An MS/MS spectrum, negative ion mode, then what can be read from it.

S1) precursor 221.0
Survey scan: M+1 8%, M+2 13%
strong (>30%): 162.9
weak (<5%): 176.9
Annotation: Best ion formula, uncertain: C8H5Cl2O3-. What was isolated is the M+2 isotope of that ion. Retention 2499 s. CE 35.

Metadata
Listed for the study as a whole: Jatropha curcas, blank sample
Instrument: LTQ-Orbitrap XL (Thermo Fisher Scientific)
This injection: tissue: fruit; dev stage: stage 4; organism: Jatropha curcas; isolate: KDRI2022_SE15_JC0004
Project: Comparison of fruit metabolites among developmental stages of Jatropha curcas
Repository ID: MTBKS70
